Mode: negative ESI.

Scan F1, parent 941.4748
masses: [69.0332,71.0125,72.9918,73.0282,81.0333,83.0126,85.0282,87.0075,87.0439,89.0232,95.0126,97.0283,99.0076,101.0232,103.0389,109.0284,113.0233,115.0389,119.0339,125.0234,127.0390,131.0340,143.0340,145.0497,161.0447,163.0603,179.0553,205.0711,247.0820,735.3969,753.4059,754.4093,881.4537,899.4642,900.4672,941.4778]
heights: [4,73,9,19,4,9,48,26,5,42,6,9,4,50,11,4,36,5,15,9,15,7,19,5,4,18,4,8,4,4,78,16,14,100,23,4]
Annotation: Composition C47H73O19-; not identified further. CE 27.5.

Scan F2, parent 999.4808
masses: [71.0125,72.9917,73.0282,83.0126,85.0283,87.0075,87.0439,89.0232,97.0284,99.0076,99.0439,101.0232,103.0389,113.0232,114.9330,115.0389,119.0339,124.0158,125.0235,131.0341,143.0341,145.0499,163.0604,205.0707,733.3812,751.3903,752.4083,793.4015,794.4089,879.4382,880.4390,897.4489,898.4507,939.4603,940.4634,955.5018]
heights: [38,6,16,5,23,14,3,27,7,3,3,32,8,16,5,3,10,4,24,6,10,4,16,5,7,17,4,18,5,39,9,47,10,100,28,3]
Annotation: Best ion formula, uncertain: C49H75O21-. Confidence 0.79. CE 27.5.
Peaks:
- 125.0235 = C6H5O3-
- 131.0341 = C5H7O4-
- 143.0341 = C6H7O4-
- 163.0604 = C6H11O5-
- 205.0707 = C8H13O6-
- 733.3812 = C39H57O13-
- 751.3903 = C39H59O14-
- 793.4015 = C41H61O15-
- 879.4382 = C45H67O17-
- 897.4489 = C45H69O18-
- 939.4603 = C47H71O19- (loss of C2H4O2)

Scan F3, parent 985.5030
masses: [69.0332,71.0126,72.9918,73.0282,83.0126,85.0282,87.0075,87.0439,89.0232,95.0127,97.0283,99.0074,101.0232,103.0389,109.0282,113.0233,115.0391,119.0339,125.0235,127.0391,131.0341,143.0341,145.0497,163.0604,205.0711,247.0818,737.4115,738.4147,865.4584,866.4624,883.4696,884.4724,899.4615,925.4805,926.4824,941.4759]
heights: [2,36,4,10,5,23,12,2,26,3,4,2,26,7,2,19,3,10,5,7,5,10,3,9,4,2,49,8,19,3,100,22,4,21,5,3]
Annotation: Ion C49H77O20-, likely [M+CH3COO]- of C47H74O18; structure open. Confidence 0.71. CE 27.5.
Peaks:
- 119.0339 = C4H7O4-
- 125.0235 = C6H5O3-
- 127.0391 = C6H7O3-
- 131.0341 = C5H7O4-
- 143.0341 = C6H7O4-
- 163.0604 = C6H11O5-
- 205.0711 = C8H13O6-
- 737.4115 = C39H61O13-
- 865.4584 = C45H69O16-
- 883.4696 = C45H71O17-
- 899.4615 = C45H71O18- (loss of C4H6O2)
- 925.4805 = C47H73O18- (loss of C2H4O2)

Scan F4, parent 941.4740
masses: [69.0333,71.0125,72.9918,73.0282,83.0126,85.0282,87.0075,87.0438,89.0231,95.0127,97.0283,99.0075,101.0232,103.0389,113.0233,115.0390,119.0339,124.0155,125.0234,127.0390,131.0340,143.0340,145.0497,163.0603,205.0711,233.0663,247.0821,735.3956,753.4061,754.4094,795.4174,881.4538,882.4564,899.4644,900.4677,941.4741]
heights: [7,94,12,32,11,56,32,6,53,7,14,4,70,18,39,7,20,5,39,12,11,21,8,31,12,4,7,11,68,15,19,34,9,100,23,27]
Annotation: Composition C47H73O19-; not identified further. CE 27.5.

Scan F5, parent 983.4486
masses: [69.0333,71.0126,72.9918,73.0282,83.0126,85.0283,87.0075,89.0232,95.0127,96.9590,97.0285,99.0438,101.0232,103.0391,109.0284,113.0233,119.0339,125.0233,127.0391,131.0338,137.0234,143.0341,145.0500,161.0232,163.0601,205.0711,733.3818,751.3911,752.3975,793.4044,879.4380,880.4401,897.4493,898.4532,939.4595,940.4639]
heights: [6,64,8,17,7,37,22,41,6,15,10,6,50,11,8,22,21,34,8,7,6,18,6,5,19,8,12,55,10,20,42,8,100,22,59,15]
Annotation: Precursor loses CO2 to 939.4595, C3H2O3 to 897.4493. Formula: undetermined. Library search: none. CE 27.5.

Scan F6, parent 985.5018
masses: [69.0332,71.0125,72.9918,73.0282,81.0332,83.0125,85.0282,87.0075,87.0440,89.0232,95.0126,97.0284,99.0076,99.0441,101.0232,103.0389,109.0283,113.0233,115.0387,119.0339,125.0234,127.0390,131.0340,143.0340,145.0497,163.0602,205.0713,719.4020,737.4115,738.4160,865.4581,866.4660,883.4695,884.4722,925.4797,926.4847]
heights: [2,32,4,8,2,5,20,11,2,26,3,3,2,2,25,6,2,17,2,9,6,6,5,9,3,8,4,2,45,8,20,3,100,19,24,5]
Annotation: Ion C49H77O20-, likely [M+CH3COO]- of C47H74O18; structure open. Confidence 0.71. CE 27.5.
Peaks:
- 119.0339 = C4H7O4-
- 125.0234 = C6H5O3-
- 127.0390 = C6H7O3-
- 131.0340 = C5H7O4-
- 143.0340 = C6H7O4-
- 163.0602 = C6H11O5-
- 737.4115 = C39H61O13-
- 865.4581 = C45H69O16-
- 883.4695 = C45H71O17-
- 925.4797 = C47H73O18- (loss of C2H4O2)

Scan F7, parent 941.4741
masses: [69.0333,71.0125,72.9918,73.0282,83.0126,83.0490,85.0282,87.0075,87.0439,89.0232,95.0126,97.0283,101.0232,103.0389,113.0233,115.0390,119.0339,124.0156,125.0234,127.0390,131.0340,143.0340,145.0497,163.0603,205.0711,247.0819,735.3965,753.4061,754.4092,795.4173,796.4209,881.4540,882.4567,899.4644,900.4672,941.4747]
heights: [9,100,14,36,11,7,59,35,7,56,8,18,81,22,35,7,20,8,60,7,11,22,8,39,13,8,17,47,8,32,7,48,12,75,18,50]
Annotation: Composition C47H73O19-; not identified further. CE 27.5.

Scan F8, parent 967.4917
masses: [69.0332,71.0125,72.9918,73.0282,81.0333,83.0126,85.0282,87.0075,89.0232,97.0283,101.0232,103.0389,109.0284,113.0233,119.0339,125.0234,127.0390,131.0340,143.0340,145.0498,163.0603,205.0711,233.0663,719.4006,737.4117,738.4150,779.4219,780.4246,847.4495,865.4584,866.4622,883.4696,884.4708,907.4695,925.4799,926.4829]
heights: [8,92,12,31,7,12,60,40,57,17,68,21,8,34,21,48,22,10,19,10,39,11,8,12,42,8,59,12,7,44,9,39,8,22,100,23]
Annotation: Precursor loses C2H2O to 925.4799, C2H4O2 to 907.4695. Formula: undetermined. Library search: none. CE 27.5.

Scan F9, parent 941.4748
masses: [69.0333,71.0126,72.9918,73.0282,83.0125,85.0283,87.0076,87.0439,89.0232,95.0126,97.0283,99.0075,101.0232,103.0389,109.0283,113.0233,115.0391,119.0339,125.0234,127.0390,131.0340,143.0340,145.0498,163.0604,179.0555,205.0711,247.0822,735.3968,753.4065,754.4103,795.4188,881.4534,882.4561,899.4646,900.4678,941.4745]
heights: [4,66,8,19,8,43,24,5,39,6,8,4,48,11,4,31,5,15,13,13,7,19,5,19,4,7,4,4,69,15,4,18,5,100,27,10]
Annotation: Composition C47H73O19-; not identified further. CE 27.5.

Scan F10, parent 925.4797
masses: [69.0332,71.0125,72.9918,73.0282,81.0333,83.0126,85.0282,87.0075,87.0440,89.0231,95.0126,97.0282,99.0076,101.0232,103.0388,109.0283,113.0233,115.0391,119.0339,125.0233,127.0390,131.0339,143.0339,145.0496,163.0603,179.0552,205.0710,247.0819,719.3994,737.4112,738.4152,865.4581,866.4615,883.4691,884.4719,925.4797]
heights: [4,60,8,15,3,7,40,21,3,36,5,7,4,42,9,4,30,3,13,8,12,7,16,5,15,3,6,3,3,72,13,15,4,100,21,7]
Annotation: Composition C47H73O18-; not identified further. CE 27.5.

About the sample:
Organism listed for the study: Dioscorea bulbifera
Instrument: Q Exactive
Project: Reference metabolome of Dioscorea bulbifera, several tissues, redundant spectra removed
